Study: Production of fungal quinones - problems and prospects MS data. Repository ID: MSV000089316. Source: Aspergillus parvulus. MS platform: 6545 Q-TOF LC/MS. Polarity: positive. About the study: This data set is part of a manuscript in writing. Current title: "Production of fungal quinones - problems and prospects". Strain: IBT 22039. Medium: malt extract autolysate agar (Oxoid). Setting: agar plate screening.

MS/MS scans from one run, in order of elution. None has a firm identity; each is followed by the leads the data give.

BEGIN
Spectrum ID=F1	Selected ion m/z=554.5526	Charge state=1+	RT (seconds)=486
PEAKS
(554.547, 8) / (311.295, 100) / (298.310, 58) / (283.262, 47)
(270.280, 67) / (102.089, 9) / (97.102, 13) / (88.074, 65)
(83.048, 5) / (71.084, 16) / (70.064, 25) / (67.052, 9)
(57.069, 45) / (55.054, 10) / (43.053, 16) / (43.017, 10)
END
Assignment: Low-mass fragments fit 71.084 C5H11+, 70.064 C4H8N+, 57.069 C4H9+, 55.054 C4H7+, 43.053 C3H7+, 43.017 C2H3O+. Commonly read as 70.064 (proline immonium), though other structures fit.

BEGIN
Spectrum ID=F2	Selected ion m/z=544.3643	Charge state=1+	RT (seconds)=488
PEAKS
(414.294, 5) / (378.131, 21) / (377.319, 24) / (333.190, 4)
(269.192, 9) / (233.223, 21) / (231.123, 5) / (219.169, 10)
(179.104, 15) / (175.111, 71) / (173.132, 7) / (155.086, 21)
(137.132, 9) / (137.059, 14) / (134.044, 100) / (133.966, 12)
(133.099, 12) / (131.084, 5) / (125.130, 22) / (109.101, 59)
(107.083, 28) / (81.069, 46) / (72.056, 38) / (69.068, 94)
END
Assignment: Low-mass fragments fit 173.132 C13H17+, 137.132 C10H17+, 109.101 C8H13+, 81.069 C6H9+.

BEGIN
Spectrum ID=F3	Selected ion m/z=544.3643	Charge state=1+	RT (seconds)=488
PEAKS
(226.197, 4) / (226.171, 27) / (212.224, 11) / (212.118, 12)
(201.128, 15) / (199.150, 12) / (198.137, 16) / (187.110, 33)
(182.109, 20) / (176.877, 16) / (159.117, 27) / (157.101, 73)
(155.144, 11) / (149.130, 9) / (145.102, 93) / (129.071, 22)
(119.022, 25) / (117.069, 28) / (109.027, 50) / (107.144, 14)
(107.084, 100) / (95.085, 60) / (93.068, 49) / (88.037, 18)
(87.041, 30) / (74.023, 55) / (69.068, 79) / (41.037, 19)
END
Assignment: Ion formula probably C32H50NO6+. A better scan would help confirm this.
Peaks:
- 226.171: C17H22+•
- 212.118: C15H16O+•
- 187.110: C13H15O+
- 159.117: C12H15+
- 157.101: C12H13+
- 117.069: C9H9+
- 109.027: C6H5O2+
- 107.084: C8H11+
- 95.085: C7H11+
- 93.068: C7H9+
- 74.023: C2H4NO2+
- 69.068: C5H9+

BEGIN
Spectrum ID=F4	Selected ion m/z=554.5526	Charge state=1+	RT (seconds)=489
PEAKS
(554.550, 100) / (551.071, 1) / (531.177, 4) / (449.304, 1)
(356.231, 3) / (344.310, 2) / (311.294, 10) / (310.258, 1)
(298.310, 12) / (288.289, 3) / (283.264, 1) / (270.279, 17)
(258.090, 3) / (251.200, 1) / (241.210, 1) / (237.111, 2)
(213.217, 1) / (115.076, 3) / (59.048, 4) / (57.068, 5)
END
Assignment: Ion formula C35H72NO3+; adduct and structure open. A better scan would help confirm this.
Peaks:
- 554.550: C35H72NO3+ precursor
- 311.294: C20H39O2+
- 298.310: C19H40NO+
- 288.289: C17H38NO2+
- 270.279: C17H36NO+
- 251.200: C16H27O2+
- 59.048: C3H7O+

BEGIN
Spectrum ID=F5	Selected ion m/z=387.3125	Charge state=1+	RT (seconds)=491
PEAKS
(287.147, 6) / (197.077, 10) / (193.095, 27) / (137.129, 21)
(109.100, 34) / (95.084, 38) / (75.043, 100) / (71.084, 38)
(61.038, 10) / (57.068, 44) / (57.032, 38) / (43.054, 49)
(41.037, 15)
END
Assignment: Tentatively the lipid MG 19:1;O (C22H42O5, [M+H]+). A better scan would help confirm this.
Peaks:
- 109.100: C8H13+
- 95.084: C7H11+
- 75.043: C3H7O2+
- 71.084: C5H11+
- 43.054: C3H7+

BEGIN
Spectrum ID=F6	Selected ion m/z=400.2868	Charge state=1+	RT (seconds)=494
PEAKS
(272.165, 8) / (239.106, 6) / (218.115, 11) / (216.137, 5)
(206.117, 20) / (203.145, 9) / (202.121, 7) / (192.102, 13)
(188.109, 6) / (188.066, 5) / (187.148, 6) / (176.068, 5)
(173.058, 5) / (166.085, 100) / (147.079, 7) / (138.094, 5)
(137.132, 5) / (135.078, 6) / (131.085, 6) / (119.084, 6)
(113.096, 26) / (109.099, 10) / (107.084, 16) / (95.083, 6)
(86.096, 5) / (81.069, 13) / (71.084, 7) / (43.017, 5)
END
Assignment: Ion C25H38NO3+, likely [M+H]+ of C25H37NO3; structure open.
Structure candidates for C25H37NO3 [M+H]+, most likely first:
- CC1=CC2C=C(C)C(C)C3C(CC(C)C)NC(=O)C23C(=O)C=CC(O)CC(C)C1 (in silico) (0.10)
- CC(C)CC1C=C(C(=O)C2C3C(C)CC(C)CC3C=CC2C2(C)OC2C)C(=O)N1 (in silico) (0.03)
- other (0.87)
Peaks:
- 218.115: C13H16NO2+
- 216.137: C14H18NO+
- 206.117: C12H16NO2+
- 202.121: C13H16NO+
- 187.148: C14H19+
- 176.068: C10H10NO2+
- 173.058: C11H9O2+
- 166.085: C9H12NO2+
- 147.079: C10H11O+
- 137.132: C10H17+
- 131.085: C10H11+
- 119.084: C9H11+
- 113.096: C7H13O+
- 86.096: C5H12N+
- 81.069: C6H9+
- 71.084: C5H11+
- 43.017: C2H3O+

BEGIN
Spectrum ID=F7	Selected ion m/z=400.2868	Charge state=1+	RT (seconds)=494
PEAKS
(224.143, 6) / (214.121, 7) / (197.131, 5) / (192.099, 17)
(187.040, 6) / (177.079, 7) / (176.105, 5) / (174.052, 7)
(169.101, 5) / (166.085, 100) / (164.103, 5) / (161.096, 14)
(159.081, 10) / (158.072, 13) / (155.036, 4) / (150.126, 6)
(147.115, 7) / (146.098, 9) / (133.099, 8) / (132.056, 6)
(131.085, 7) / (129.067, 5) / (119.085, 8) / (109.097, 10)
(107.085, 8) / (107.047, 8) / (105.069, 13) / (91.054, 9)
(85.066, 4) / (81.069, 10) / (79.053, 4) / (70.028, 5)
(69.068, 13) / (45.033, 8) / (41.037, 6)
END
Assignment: Ion formula probably C25H38NO3+.
Peaks:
- 224.143: C16H18N+
- 214.121: C14H16NO+
- 197.131: C15H17+
- 176.105: C11H14NO+
- 169.101: C13H13+
- 166.085: C9H12NO2+
- 161.096: C11H13O+
- 158.072: C11H10O+•
- 150.126: C10H16N+
- 131.085: C10H11+
- 119.085: C9H11+
- 107.085: C8H11+
- 107.047: C7H7O+
- 105.069: C8H9+
- 91.054: C7H7+
- 81.069: C6H9+
- 79.053: C6H7+
- 70.028: C3H4NO+
- 45.033: C2H5O+

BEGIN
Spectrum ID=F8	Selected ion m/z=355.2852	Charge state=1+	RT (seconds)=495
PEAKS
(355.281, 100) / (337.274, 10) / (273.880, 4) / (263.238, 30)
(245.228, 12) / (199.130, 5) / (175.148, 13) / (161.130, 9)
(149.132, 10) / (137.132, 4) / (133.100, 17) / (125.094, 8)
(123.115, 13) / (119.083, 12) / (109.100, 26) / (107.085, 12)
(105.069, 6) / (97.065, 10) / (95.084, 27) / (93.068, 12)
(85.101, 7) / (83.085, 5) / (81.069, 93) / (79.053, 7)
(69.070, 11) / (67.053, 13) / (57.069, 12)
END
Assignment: Ion formula C21H39O4+; adduct and structure open.
Peaks:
- 355.281: C21H39O4+ precursor
- 337.274: C21H37O3+ (loss of H2O)
- 175.148: C13H19+
- 149.132: C11H17+
- 137.132: C10H17+
- 133.100: C10H13+
- 125.094: C8H13O+
- 109.100: C8H13+
- 107.085: C8H11+
- 105.069: C8H9+
- 97.065: C6H9O+
- 95.084: C7H11+
- 85.101: C6H13+
- 83.085: C6H11+
- 81.069: C6H9+
- 69.070: C5H9+
- 57.069: C4H9+

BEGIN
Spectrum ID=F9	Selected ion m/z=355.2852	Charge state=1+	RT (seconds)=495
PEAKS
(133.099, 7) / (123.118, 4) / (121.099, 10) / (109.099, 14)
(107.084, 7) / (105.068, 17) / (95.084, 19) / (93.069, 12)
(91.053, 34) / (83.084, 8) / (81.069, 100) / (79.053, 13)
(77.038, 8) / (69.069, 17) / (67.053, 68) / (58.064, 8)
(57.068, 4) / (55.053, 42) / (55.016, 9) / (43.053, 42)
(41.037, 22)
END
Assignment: Ion C21H39O4+, likely [M+H]+ of C21H38O4; structure open.
Peaks:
- 121.099: C9H13+
- 107.084: C8H11+
- 105.068: C8H9+
- 93.069: C7H9+
- 91.053: C7H7+
- 83.084: C6H11+
- 81.069: C6H9+
- 79.053: C6H7+
- 77.038: C6H5+
- 69.069: C5H9+
- 67.053: C5H7+
- 43.053: C3H7+

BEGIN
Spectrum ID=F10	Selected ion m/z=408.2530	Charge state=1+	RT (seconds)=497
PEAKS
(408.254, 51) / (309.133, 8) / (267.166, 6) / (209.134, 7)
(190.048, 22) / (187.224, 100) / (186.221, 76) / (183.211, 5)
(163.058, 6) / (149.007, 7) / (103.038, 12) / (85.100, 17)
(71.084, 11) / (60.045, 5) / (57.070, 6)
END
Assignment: Low-mass fragments fit 103.038 C4H7O3+, 85.100 C6H13+, 71.084 C5H11+, 60.045 C2H6NO+, 57.070 C4H9+.

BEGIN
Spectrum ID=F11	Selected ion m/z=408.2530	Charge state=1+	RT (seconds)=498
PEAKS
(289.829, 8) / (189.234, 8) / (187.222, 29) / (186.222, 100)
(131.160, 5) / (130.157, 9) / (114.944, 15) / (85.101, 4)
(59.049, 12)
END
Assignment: Ranked ion formulas (unconfirmed): C19H39NO6P+ (43% of fragment height). Low-mass fragments fit 59.049 C3H7O+.

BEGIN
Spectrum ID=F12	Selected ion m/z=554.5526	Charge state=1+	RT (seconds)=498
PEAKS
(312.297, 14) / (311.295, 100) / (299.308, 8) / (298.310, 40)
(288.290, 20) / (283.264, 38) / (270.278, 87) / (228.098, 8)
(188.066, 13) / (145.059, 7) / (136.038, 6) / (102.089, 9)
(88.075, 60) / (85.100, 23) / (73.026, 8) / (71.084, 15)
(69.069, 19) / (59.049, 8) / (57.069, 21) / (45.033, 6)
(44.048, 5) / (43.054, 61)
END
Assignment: Ion formula C35H72NO3+; adduct and structure open.
Peaks:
- 298.310: C19H40NO+
- 270.278: C17H36NO+
- 85.100: C6H13+
- 71.084: C5H11+
- 69.069: C5H9+
- 59.049: C3H7O+
- 57.069: C4H9+
- 45.033: C2H5O+
- 43.054: C3H7+

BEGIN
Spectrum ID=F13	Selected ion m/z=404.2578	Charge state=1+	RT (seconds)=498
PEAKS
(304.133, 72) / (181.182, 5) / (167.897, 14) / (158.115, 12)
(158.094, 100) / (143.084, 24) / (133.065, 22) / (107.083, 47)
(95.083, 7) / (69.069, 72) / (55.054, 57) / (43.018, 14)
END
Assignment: Low-mass fragments fit 143.084 C11H11+, 69.069 C5H9+, 55.054 C4H7+, 43.018 C2H3O+.

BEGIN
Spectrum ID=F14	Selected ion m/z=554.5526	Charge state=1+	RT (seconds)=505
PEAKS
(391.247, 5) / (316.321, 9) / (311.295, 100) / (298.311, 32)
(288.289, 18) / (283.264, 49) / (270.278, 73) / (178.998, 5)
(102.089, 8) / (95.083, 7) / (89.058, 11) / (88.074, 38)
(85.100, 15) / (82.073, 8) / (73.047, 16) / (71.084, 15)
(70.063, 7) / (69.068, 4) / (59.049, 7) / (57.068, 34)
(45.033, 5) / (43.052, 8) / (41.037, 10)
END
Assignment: Low-mass fragments fit 89.058 C4H9O2+, 88.074 C4H10NO+, 85.100 C6H13+, 71.084 C5H11+, 59.049 C3H7O+, 45.033 C2H5O+.

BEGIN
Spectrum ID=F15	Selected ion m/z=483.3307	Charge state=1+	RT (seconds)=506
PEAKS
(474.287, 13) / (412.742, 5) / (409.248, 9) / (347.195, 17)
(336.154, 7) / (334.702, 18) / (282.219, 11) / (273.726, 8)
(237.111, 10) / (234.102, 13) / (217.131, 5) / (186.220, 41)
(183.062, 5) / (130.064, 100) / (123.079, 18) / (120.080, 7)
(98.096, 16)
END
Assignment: Low-mass fragments fit 130.064 C9H8N+, 120.080 C8H10N+, 98.096 C6H12N+. Commonly read as 130.064 (indole methylene), though other structures fit.

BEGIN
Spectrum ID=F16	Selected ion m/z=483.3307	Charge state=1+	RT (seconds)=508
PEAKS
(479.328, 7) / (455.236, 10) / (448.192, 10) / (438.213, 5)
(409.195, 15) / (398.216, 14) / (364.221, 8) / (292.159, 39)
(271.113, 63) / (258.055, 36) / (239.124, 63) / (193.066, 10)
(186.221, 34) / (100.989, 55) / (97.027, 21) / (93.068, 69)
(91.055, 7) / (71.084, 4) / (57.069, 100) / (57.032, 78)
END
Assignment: Low-mass fragments fit 57.069 C4H9+, 57.032 C3H5O+.
